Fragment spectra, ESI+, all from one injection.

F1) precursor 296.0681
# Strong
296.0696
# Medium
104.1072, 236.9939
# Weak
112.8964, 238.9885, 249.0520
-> Mass differences fit C3H9N to 236.9939. Retention 0.3 min.

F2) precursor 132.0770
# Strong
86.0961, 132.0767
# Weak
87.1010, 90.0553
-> The ion is C4H10N3O2+. Retention 0.3 min.

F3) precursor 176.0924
# Strong
130.0497 [C5H8NO3+ loss of C2H6O], 176.0919 [C7H14NO4+ precursor]
# Medium
84.0448 [C4H6NO+ loss of C3H8O3], 130.0871 [C6H12NO2+ loss of CH2O2], 159.0685
# Weak
102.0549 [C4H8NO2+ loss of C3H6O2], 116.0685, 131.0449, 134.0431, 149.0293
-> Tentatively Poly(gamma-ethyl L-glutamate), CCOC(=O)CCC(N)C(=O)O (C7H13NO4, [M+H]+). Class: Carboxylic acids and derivatives. This scan alone may not settle the call. Confidence 0.63. Retention 0.4 min.
Candidates for C7H13NO4 [M+H]+, with the chance of each: 0.63 Poly(gamma-ethyl L-glutamate), CCOC(=O)CCC(N)C(=O)O; 0.37 not listed

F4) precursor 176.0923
# Strong
130.0512 [C5H8NO3+ loss of C2H6O], 176.0921 [C7H14NO4+ precursor]
# Medium
84.0432 [C4H6NO+ loss of C3H8O3], 130.0859 [C6H12NO2+ loss of CH2O2]
# Weak
85.0286 [C4H5O2+ loss of C3H9NO2], 102.0538 [C4H8NO2+ from *CCC(N)C(=O)O], 131.0340 [C5H7O4+ loss of C2H7N], 148.0467, 158.0451, 159.0621
-> [M+H]+ of C7H13NO4, probably Poly(gamma-ethyl L-glutamate), CCOC(=O)CCC(N)C(=O)O. Class: Carboxylic acids and derivatives. Confidence 0.74. Retention 0.4 min.
Candidates for C7H13NO4 [M+H]+, with the chance of each: 0.74 Poly(gamma-ethyl L-glutamate), CCOC(=O)CCC(N)C(=O)O; 0.26 not listed

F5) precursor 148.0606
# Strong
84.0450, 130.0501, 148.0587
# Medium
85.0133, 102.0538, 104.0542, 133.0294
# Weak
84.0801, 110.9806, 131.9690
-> Mass differences fit H2O to 130.0501, CH2O2 + H2O to 84.0450. By mass alone: 130.0501 C5H8NO3+, 102.0538 C4H8NO2+, 84.0450 C4H6NO+. Retention 0.4 min.

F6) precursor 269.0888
# Strong
136.0624, 137.0466 [C5H5N4O+ from *n1cnc2c(=O)nc[nH]c21]
# Weak
101.0456, 115.0410, 119.0334, 132.0748, 136.9332, 138.0182, 138.0516, 152.0440
-> [M+H]+ of C10H12N4O5, probably Inosine, O=c1nc[nH]c2c1ncn2C1OC(CO)C(O)C1O. Class: Purine nucleosides. Confidence 0.89. Retention 0.4 min.
Candidates for C10H12N4O5 [M+H]+, with the chance of each: 0.89 Inosine, O=c1nc[nH]c2c1ncn2C1OC(CO)C(O)C1O; 0.11 not listed

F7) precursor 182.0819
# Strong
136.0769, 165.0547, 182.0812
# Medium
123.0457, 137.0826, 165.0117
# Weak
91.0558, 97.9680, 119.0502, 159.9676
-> Mass differences fit NH3 to 165.0547, CH2O2 to 136.0769. By mass alone: 136.0769 C8H10NO+. Retention 0.4 min.

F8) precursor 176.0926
# Strong
130.0500 [C5H8NO3+ loss of C2H6O], 176.0922 [C7H14NO4+ precursor]
# Medium
130.0858 [C6H12NO2+ loss of CH2O2]
# Weak
84.0451 [C4H6NO+ loss of C3H8O3], 102.0576, 119.0201, 131.0343 [C5H7O4+ loss of C2H7N], 131.0875, 148.0424, 159.0652 [C7H11O4+ loss of NH3]
-> Tentatively Poly(gamma-ethyl L-glutamate), CCOC(=O)CCC(N)C(=O)O (C7H13NO4, [M+H]+). Class: Carboxylic acids and derivatives. Confidence 0.66. Retention 0.4 min.
Candidates for C7H13NO4 [M+H]+, with the chance of each: 0.66 Poly(gamma-ethyl L-glutamate), CCOC(=O)CCC(N)C(=O)O; 0.34 not listed

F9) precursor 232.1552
# Strong
85.0288 [C4H5O2+], 232.1557 [C11H22NO4+ precursor]
# Weak
86.0955 [C5H12N+], 117.0544 [C5H9O3+], 132.0129, 160.0948, 173.0862, 185.1068, 208.9723, 214.0904
-> The ion is C11H22NO4+. This scan alone may not settle the call. Confidence 0.95. Retention 0.4 min.

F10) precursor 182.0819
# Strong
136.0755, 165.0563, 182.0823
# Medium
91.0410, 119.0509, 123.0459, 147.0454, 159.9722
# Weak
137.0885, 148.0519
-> Best ion formula, uncertain: C9H12NO3+. This scan alone may not settle the call. Retention 0.4 min.

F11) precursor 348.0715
# Strong
136.0620 [C5H6N5+ protonated adenine], 348.0684 [C10H15N5O7P+ precursor]
# Medium
137.0460 [C5H5N4O+]
# Weak
97.0273, 119.0329, 132.1057, 137.0696, 138.0494, 173.0122, 188.0055
-> [M+H]+ of C10H14N5O7P, probably adenosine 5'-monophosphate, Nc1ncnc2c1ncn2C1OC(COP(=O)(O)O)C(O)C1O. Class: Purine nucleotides. Confidence 0.79. Retention 0.4 min.
Candidates for C10H14N5O7P [M+H]+, with the chance of each: 0.79 adenosine 5'-monophosphate, Nc1ncnc2c1ncn2C1OC(COP(=O)(O)O)C(O)C1O; 0.03 3'-AMP, Nc1ncnc2c1ncn2C1OC(CO)C(OP(=O)(O)O)C1O; 0.18 not listed

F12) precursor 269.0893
# Strong
136.0612 [C4H10NO4+], 137.0457 [C5H5N4O+ from *n1cnc2c(=O)nc[nH]c21]
# Weak
84.0814, 110.0385, 138.0493, 179.0062, 191.0014, 193.8689, 222.1100, 250.0957
-> [M+H]+ of C10H12N4O5, probably Inosine, O=c1nc[nH]c2c1ncn2C1OC(CO)C(O)C1O. Class: Purine nucleosides. Confidence 0.89. Retention 0.4 min.
Candidates for C10H12N4O5 [M+H]+, with the chance of each: 0.89 Inosine, O=c1nc[nH]c2c1ncn2C1OC(CO)C(O)C1O; 0.11 not listed

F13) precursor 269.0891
# Strong
136.0618, 137.0461 [C5H5N4O+ from *n1cnc2c(=O)nc[nH]c21]
# Weak
119.0318, 121.0460, 132.0988, 138.0452, 141.0187, 155.0837, 176.0099, 225.0063
-> [M+H]+ of C10H12N4O5, probably Inosine, O=c1nc[nH]c2c1ncn2C1OC(CO)C(O)C1O. Class: Purine nucleosides. Confidence 0.90. Retention 0.4 min.
Candidates for C10H12N4O5 [M+H]+, with the chance of each: 0.90 Inosine, O=c1nc[nH]c2c1ncn2C1OC(CO)C(O)C1O; 0.10 not listed

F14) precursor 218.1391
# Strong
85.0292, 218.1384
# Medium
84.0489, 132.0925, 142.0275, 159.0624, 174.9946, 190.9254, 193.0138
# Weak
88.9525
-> The ion is C10H20NO4+. Retention 0.5 min.

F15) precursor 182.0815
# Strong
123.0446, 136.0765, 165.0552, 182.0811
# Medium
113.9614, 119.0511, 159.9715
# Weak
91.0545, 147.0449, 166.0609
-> Mass differences fit NH3 to 165.0552, CH2O2 to 136.0765. Tentative formulas, best first: C9H12NO3+ (score 0.91, explains 43%). The first would be C9H11NO3 as [M+H]+. Under C9H12NO3+: main product ions: 165.0552 C9H9O3+, 147.0449 C9H7O2+, 136.0765 C8H10NO+, 123.0446 C7H7O2+, 91.0545 C7H7+. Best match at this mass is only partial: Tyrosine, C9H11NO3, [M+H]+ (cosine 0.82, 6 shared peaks). Retention 0.5 min.

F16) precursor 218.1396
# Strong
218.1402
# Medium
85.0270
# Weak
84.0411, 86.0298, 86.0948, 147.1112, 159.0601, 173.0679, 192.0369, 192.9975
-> The ion is C10H20NO4+. Retention 0.5 min.

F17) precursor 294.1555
# Strong
276.1442 [C12H22NO6+ loss of H2O]
# Medium
230.1401 [C11H20NO4+ loss of CH2O2 + H2O], 254.0561, 258.1346 [C12H20NO5+ loss of 2 H2O], 277.1497, 294.1560 [C12H24NO7+ precursor]
# Weak
85.0299, 88.0371, 126.0890, 281.0808
-> C12H24NO7+; most likely C12H23NO7 as [M+H]+. No structure assigned. Confidence 0.75. Retention 0.5 min.

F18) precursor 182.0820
# Strong
136.0748 [C8H10NO+ tyrosine immonium], 165.0540 [C9H9O3+ loss of NH3], 182.0814 [C9H12NO3+ precursor]
# Medium
119.0493 [C8H7O+ loss of CH5NO2], 123.0448 [C7H7O2+ loss of C2H5NO], 147.0428 [C9H7O2+ loss of H2O + NH3], 159.9708, 166.0599
# Weak
115.9800, 137.0806
-> [M+H]+ of C9H11NO3, probably Tyrosine, NC(Cc1ccc(O)cc1)C(=O)O. Class: Carboxylic acids and derivatives. This scan alone may not settle the call. Confidence 0.90. Retention 0.5 min.
Candidates for C9H11NO3 [M+H]+, with the chance of each: 0.90 Tyrosine, NC(Cc1ccc(O)cc1)C(=O)O; 0.10 not listed

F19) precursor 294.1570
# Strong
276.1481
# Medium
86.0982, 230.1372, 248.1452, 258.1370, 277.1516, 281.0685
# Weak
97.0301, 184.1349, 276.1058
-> The ion is C12H24NO7+. This scan alone may not settle the call. Retention 0.5 min.

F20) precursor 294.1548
# Strong
276.1449 [C12H22NO6+ loss of H2O]
# Medium
120.0790, 132.1032 [C6H14NO2+], 144.0988, 212.1293 [C11H18NO3+ loss of CH6O4], 230.1398 [C11H20NO4+ loss of CH2O2 + H2O], 248.1471, 258.1359, 277.1481, 294.1544 [C12H24NO7+ precursor]
-> C12H24NO7+; most likely C12H23NO7 as [M+H]+. No structure assigned. Confidence 0.80. Retention 0.5 min.

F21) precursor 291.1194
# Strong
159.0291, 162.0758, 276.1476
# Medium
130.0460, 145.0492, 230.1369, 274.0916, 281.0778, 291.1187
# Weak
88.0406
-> Mass differences fit NH3 to 274.0916, C5H7NO3 to 162.0758. By mass alone: 88.0406 C3H6NO2+. Retention 0.5 min.

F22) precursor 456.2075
# Strong
276.1433 [C12H22NO6+], 438.1944 [C18H32NO11+ loss of H2O]
# Medium
248.1495 [C11H22NO5+], 258.1385, 439.1994, 456.2099 [C18H34NO12+ precursor]
# Weak
88.0420, 141.1194, 230.1419, 410.1963
-> Best ion formula, uncertain: C18H34NO12+. This spectrum alone may not be enough to confirm it. Confidence 0.60. Retention 0.6 min.

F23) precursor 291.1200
# Strong
159.0284 [C6H7O5+], 162.0760 [C6H12NO4+], 276.1470
# Medium
84.0451 [C4H6NO+], 130.0458, 248.1442, 258.1331, 281.0693, 291.1180 [C11H19N2O7+ precursor]
# Weak
203.0745
-> Best ion formula, uncertain: C11H19N2O7+. Class: Carboxylic acids and derivatives. Confidence 0.57. Retention 0.6 min.

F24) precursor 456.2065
# Strong
276.1431 [C12H22NO6+], 438.1965 [C18H32NO11+ loss of H2O]
# Medium
230.1430, 258.1349 [C12H20NO5+], 277.1471, 456.2012
# Weak
166.0664 [C12H8N+], 326.0501, 420.1886 [C18H30NO10+ loss of 2 H2O], 440.1848
-> C18H34NO12+; most likely C18H33NO12 as [M+H]+. No structure assigned. This scan alone may not settle the call. Confidence 0.88. Retention 0.6 min.
Candidates for C18H33NO12 [M+H]+, with the chance of each: 0.26 CC(C)CC(NCC1(O)OCC(O)C(OC2OC(CO)C(O)C(O)C2O)C1O)C(=O)O; 0.16 CC(C)CC(NCC1(O)OC(CO)C(OC2OC(CO)C(O)C(O)C2O)C1O)C(=O)O; 0.58 not listed

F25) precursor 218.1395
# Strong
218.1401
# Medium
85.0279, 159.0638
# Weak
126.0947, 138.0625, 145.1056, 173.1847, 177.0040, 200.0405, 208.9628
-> Best ion formula, uncertain: C10H20NO4+. Retention 0.6 min.

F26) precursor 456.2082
# Strong
276.1426 [C12H22NO6+], 438.1948 [C18H32NO11+ loss of H2O]
# Medium
85.0287 [C4H5O2+], 145.0500 [C6H9O4+], 247.7306, 248.1512 [C11H22NO5+], 258.1365, 259.1351, 392.1879, 456.2131
-> C18H34NO12+; most likely C18H33NO12 as [M+H]+. No structure assigned. This scan alone may not settle the call. Confidence 0.88. Retention 0.6 min.
Candidates for C18H33NO12 [M+H]+, with the chance of each: 0.26 CC(C)CC(NCC1(O)OCC(O)C(OC2OC(CO)C(O)C(O)C2O)C1O)C(=O)O; 0.16 CC(C)CC(NCC1(O)OC(CO)C(OC2OC(CO)C(O)C(O)C2O)C1O)C(=O)O; 0.58 not listed

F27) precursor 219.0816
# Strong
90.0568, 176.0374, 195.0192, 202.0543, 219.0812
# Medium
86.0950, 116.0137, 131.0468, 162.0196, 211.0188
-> Best ion formula, uncertain: C8H15N2O3S+. This scan alone may not settle the call. Retention 0.9 min.

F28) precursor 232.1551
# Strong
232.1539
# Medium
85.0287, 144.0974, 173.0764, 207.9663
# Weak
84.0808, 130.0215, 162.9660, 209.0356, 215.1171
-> The ion is C11H22NO4+. Retention 0.9 min.

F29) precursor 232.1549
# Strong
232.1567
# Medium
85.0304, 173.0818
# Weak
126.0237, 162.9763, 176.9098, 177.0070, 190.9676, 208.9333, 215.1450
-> Mass differences fit C3H9N to 173.0818. Retention 0.9 min.

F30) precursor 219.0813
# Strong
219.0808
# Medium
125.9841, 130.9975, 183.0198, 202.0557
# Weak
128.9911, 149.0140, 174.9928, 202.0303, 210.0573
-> Best ion formula, uncertain: C8H15N2O3S+. This scan alone may not settle the call. Retention 1.0 min.

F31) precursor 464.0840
# Strong
252.0738, 464.0808 [C14H19N5O11P+ precursor]
# Medium
136.0590, 166.0855, 192.0574, 206.0662, 234.0665
# Weak
164.0552 [C5H10NO5+], 361.9719, 372.9711
-> [M+H]+ of C14H18N5O11P; probably N(6)-(1,2-dicarboxyethyl)-AMP, O=C(O)CC(Nc1ncnc2c1ncn2C1OC(COP(=O)(O)O)C(O)C1O)C(=O)O or a near isomer. Class: Purine nucleotides. Confidence 0.75. Retention 1.0 min.
Candidates for C14H18N5O11P [M+H]+, with the chance of each: 0.43 N(6)-(1,2-dicarboxyethyl)-AMP, O=C(O)CC(Nc1ncnc2c1ncn2C1OC(COP(=O)(O)O)C(O)C1O)C(=O)O; 0.57 not listed

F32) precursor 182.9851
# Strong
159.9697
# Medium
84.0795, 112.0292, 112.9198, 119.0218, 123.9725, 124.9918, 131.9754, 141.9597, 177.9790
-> Likely inorganic or metal-containing ion. Confidence 0.80. Retention 1.4 min.

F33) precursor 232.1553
# Strong
85.0279 [C4H5O2+], 232.1536 [C11H22NO4+ precursor]
# Medium
173.0796 [C8H13O4+ loss of C3H9N]
# Weak
112.9918, 117.0600, 163.9417
-> Best ion formula, uncertain: C11H22NO4+. Confidence 0.61. Retention 1.6 min.

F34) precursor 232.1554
# Strong
232.1551 [C11H22NO4+ precursor]
# Medium
85.0278 [C4H5O2+], 173.0816 [C8H13O4+ loss of C3H9N]
# Weak
112.0236, 140.9940, 144.0904, 156.1688, 175.0353, 177.0093, 214.0608
-> Best ion formula, uncertain: C11H22NO4+. Confidence 0.86. Retention 1.7 min.

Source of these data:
Sample origin: Mus musculus
Mass spectrometer: Bruker impact HD (Q-TOF)
Preparation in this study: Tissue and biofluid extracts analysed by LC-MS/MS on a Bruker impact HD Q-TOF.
Treatment: saline (vehicle control)
Time: embryonic day 17.5
Material: fetal liver
Study: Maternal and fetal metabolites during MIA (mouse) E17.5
Tags: Microbiome, pregnancy, fetomaternal
